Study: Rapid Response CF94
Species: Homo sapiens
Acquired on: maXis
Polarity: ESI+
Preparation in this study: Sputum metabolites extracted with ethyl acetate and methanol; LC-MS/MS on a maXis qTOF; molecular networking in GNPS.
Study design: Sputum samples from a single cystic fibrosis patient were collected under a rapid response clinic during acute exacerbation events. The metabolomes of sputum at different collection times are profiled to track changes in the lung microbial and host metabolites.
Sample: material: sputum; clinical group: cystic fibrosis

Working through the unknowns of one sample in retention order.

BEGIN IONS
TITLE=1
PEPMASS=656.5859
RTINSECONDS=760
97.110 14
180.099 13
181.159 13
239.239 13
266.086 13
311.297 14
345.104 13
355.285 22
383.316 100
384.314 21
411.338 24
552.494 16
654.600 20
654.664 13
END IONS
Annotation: C39H78NO6+; most likely C39H74O6 as [M+NH4]+. No structure assigned.

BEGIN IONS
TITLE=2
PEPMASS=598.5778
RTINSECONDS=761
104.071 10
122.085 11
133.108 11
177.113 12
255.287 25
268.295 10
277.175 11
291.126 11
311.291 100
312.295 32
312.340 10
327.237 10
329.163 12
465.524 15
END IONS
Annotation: Tentative composition C37H76NO4+.

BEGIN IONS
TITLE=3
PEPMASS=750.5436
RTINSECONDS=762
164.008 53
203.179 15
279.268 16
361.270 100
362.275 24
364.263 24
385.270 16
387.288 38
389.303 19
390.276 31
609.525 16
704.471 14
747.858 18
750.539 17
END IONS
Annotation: Tentative composition C43H77NO7P+.

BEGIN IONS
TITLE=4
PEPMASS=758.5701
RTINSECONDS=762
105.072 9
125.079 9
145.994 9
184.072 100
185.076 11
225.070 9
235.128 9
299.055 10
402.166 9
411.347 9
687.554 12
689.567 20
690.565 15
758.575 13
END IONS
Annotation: C42H81NO8P+; most likely C42H80NO8P as [M+H]+. No structure assigned.
Peak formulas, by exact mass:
m/z 402.166 C18H29NO7P+
m/z 411.347 C25H47O4+
m/z 758.575 C42H81NO8P+ (precursor)

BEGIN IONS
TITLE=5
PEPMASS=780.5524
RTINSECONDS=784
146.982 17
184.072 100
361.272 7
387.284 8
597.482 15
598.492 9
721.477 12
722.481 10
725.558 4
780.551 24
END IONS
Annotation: Tentative composition C42H80NNaO8P+. Class: Glycerophospholipids.
Peak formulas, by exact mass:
m/z 146.982 C2H5NaO4P+
m/z 598.492 C33H70NNaO4P+
m/z 721.477 C39H71NaO8P+ loss of C3H9N
m/z 780.551 C42H80NNaO8P+ (precursor)
